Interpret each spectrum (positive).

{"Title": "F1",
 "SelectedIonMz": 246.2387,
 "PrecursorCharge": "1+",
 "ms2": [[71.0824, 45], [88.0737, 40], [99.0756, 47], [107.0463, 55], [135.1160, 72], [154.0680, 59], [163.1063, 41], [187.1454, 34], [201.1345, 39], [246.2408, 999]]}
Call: No confident formula. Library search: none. Elutes at 1.8 min.

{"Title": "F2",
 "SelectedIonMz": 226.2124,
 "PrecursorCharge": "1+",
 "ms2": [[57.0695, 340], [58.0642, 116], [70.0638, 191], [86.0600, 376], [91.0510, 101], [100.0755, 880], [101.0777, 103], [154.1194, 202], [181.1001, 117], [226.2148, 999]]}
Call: No confident formula. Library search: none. Elutes at 1.7 min.

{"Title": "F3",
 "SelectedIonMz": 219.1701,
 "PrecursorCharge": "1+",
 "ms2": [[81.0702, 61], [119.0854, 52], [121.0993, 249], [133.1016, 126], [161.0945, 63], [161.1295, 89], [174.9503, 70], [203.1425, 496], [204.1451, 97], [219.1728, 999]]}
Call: Low-mass fragments fit 81.0702 C6H9+. No confident formula. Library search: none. Elutes at 1.8 min.

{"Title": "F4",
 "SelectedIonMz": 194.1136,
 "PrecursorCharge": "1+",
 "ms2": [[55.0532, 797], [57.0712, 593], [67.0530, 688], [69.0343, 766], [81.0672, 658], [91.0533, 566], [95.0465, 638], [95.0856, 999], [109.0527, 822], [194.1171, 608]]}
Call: Low-mass fragments fit 95.0856 C7H11+, 55.0532 C4H7+. No confident formula. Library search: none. Elutes at 1.9 min.

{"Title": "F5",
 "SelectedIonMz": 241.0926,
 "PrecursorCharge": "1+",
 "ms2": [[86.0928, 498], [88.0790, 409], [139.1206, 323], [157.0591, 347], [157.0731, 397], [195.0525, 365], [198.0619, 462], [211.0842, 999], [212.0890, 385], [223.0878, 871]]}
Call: Losses from the precursor: C2H6O to 195.0525. No confident formula. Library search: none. Elutes at 1.7 min.

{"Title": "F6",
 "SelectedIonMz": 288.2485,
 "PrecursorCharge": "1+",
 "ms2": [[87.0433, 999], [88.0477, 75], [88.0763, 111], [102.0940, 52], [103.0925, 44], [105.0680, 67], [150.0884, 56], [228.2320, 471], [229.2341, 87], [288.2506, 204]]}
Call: Low-mass fragments fit 88.0763 C4H10NO+, 87.0433 C4H7O2+. No confident formula. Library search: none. Elutes at 1.8 min.

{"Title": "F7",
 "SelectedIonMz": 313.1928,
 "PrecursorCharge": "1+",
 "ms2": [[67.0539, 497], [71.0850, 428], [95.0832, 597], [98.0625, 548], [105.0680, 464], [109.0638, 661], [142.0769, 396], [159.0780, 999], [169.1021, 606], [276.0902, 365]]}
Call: Low-mass fragments fit 71.0850 C5H11+. No confident formula. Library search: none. Elutes at 1.8 min.

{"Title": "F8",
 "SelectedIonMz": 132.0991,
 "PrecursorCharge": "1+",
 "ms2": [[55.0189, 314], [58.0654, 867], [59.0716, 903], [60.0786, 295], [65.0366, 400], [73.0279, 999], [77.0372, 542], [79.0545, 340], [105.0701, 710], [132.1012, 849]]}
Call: Low-mass fragments fit 58.0654 C3H8N+. No confident formula. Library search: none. Elutes at 1.9 min.

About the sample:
Species: Antarctic bacteria
Mass spectrometer: Agilent QTOF
Treatment: sodium nitroprusside (SNP)
Medium: YEME
Project: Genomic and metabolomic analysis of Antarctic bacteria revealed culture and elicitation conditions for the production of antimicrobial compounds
Tags: Metabolome, Antarctic, Bacteria
Accession: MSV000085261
